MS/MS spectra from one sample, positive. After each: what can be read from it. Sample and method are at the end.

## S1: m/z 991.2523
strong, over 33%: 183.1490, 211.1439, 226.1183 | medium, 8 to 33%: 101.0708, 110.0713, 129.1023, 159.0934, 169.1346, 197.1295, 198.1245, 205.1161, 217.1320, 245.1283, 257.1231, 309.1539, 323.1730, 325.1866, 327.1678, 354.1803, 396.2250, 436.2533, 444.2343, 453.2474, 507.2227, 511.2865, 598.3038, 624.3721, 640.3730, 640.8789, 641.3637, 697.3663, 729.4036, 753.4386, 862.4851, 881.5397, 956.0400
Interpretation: Low-mass fragments fit 129.1023 C6H13N2O+, 101.0708 C4H9N2O+. Retention 308 s.

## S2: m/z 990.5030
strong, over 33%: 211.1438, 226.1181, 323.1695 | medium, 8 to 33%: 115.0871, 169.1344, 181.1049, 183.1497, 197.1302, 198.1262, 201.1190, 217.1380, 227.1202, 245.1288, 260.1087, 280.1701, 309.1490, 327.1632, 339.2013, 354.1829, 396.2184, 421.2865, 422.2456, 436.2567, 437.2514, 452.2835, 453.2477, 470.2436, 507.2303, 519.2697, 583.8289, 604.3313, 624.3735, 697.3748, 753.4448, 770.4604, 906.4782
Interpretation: Low-mass fragments fit 169.1344 C9H17N2O+, 115.0871 C5H11N2O+. Retention 315 s.

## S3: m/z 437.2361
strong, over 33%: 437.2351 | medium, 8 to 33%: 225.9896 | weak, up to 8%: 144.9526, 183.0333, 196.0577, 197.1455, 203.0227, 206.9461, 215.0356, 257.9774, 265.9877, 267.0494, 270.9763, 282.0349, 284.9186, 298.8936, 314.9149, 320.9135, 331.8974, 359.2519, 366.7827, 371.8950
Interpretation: Composition C18H38NaO10+; not identified further. This ion alone may not settle the call. Retention 179 s.

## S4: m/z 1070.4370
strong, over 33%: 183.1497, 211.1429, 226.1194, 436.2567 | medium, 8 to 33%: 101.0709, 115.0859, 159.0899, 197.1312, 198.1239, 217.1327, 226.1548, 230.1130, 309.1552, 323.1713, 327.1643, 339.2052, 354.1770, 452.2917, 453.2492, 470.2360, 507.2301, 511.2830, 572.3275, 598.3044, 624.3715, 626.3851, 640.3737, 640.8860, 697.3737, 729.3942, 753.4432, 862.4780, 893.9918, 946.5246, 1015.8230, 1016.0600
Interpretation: Low-mass fragments fit 115.0859 C5H11N2O+, 101.0709 C4H9N2O+. Retention 305 s.

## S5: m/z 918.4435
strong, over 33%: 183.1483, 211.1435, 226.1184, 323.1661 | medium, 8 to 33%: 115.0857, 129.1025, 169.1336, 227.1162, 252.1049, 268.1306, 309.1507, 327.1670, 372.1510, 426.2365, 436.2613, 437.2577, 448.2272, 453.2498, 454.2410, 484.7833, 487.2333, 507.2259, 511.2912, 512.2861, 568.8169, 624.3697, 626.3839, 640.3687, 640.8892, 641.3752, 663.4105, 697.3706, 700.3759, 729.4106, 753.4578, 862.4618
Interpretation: Low-mass fragments fit 169.1336 C9H17N2O+, 129.1025 C6H13N2O+, 115.0857 C5H11N2O+. Retention 315 s.

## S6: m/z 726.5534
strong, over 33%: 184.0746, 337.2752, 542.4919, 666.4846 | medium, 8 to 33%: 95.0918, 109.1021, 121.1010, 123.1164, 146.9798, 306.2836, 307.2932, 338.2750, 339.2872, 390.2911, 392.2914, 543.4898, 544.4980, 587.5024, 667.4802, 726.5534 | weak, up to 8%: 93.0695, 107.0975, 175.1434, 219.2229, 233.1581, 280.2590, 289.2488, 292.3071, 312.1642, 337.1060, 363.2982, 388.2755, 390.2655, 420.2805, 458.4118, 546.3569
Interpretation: Losses from the precursor: C3H9N to 667.4802. Low-mass fragments fit 123.1164 C9H15+, 121.1010 C9H13+, 93.0695 C7H9+. Retention 536 s.

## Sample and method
Source: Homo sapiens
MS platform: maXis
Run details: method: positive ESI, C18 RP-UPLC, maXis Impact, 5 uL injection; clinical group: healthy; material: breast milk; extract: methanol-water (4:1)
